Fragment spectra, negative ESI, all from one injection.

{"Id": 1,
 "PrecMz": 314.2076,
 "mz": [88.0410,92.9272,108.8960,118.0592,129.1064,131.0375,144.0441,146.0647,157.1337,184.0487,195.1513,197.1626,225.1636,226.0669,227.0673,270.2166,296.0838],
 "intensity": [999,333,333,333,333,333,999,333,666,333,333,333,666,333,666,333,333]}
Tentatively Leu-Ala-Leu, CC(C)CC(N)C(=O)NC(C)C(=O)NC(CC(C)C)C(=O)O or a related isomer (C15H29N3O4, [M-H]-). tR 223 s.

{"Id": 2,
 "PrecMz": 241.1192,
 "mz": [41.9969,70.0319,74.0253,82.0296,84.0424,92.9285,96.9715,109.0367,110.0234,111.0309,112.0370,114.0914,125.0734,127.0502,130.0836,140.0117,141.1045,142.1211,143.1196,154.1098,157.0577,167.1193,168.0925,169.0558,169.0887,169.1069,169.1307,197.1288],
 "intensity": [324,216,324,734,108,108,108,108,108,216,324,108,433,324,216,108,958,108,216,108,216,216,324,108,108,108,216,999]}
Composition C11H17N2O4-; not identified further. tR 228 s.

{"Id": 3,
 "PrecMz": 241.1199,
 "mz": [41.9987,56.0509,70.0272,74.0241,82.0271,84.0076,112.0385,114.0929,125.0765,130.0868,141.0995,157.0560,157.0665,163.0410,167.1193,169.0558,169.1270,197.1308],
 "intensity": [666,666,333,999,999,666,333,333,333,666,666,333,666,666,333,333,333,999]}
Tentative composition C11H17N2O4-. tR 228 s.

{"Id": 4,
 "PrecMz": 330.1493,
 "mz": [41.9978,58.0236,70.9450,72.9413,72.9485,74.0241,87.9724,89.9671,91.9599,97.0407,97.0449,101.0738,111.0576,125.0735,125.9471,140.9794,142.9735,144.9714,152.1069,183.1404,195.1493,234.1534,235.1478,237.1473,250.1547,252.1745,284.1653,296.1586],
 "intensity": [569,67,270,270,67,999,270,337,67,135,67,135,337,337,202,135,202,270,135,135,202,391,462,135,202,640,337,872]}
By mass alone: 97.0407 C4H5N2O-, 74.0241 C2H4NO2-. Formula: undetermined. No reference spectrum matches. tR 225 s.

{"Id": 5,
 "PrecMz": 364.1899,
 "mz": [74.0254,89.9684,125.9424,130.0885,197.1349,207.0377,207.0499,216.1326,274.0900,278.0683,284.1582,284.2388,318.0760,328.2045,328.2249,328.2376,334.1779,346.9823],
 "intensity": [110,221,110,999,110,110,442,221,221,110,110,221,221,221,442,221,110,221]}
Neutral losses: CH2O to 334.1779. By mass alone: 74.0254 C2H4NO2-. Formula: undetermined. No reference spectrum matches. tR 225 s.

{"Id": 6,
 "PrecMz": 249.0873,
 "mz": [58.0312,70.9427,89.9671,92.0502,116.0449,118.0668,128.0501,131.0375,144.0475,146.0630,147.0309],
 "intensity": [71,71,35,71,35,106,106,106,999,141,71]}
Composition C12H13N2O4-; not identified further. A better scan would help confirm this. Much of the strong signal is not assigned to this ion. tR 224 s.

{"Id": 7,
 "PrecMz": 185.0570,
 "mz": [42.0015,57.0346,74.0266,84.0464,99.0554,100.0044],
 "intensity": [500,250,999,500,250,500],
 "assignment": ["","C3H5O-","","C4H6NO-","C4H7N2O- loss of C3H2O3","C3H2NO3- loss of C4H7NO"]}
Composition C7H9N2O4-; not identified further. Class: Carboxylic acids and derivatives. tR 226 s.

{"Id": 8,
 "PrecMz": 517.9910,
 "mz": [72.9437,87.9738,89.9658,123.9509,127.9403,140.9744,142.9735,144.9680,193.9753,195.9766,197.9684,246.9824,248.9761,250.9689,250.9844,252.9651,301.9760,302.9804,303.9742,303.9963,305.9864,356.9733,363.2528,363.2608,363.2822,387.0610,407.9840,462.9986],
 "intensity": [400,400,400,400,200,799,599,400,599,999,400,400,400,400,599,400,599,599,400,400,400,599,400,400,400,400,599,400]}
Reads as inorganic or metal-containing ion. The spectrum may be mixed. tR 226 s.

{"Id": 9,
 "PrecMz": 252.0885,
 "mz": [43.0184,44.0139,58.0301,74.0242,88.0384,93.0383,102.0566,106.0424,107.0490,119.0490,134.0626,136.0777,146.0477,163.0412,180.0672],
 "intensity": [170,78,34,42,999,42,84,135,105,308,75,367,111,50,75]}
Likely N-Lactoyl-tyrosine (N-Lac-Tyr), CC(O)C(=O)NC(Cc1ccc(O)cc1)C(=O)O (C12H15NO5, [M-H]-). tR 227 s.

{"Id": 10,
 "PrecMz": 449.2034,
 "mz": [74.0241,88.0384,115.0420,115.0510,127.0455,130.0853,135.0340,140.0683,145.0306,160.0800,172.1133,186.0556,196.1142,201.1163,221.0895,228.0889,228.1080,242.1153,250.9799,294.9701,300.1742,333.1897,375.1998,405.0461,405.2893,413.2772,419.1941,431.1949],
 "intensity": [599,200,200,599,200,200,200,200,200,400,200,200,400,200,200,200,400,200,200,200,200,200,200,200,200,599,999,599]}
Neutral losses: CH2O to 419.1941. By mass alone: 172.1133 C12H14N-, 74.0241 C2H4NO2-. Ranked ion formulas (unconfirmed): C21H29N4O7- 0.16. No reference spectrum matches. tR 225 s.

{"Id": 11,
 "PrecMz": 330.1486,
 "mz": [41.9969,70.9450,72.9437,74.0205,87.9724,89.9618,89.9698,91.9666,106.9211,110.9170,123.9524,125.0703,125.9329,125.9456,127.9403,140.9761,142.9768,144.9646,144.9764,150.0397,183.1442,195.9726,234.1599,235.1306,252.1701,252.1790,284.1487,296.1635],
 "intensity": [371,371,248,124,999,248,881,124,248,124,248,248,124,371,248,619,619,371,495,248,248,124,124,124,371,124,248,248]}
Tentative composition C14H24N3O4S-. A better scan would help confirm this. Much of the strong signal is not assigned to this ion. The spectrum may be mixed. tR 225 s.

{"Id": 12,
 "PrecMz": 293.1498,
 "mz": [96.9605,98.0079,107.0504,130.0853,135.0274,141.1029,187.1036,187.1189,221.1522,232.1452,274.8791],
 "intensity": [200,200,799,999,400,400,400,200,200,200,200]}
Tentative composition C15H21N2O4-. A better scan would help confirm this. Much of the strong signal is not assigned to this ion. tR 225 s.

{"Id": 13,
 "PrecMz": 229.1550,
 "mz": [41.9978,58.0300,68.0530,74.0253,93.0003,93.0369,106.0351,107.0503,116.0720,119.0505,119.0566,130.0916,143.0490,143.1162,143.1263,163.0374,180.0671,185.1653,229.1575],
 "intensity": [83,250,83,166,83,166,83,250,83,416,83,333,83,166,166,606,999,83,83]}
By mass alone: 116.0720 C5H10NO2-, 74.0253 C2H4NO2-, 58.0300 C2H4NO-. Formula: undetermined. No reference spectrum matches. tR 228 s.

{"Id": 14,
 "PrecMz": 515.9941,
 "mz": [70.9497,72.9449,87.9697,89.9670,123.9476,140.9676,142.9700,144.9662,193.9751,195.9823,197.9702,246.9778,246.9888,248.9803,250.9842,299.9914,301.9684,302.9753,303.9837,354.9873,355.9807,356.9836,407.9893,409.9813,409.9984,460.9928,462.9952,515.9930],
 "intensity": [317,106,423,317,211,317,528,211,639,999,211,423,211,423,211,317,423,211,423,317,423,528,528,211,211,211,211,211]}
Reads as inorganic or metal-containing ion. The spectrum may be mixed. tR 228 s.

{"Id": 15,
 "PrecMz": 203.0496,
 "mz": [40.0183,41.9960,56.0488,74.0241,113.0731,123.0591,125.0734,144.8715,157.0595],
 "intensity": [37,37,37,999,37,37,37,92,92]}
By mass alone: 74.0241 C2H4NO2-. Ranked ion formulas (unconfirmed): C7H11N2O3S- 0.18. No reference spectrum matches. tR 228 s.

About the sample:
Species: Homo sapiens
Mass spectrometer: ABI Sciex 6600 TripleTOF
Genotype: circLARP2 knockout
Strain: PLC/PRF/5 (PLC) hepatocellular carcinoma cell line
Material: Cultured cells
Run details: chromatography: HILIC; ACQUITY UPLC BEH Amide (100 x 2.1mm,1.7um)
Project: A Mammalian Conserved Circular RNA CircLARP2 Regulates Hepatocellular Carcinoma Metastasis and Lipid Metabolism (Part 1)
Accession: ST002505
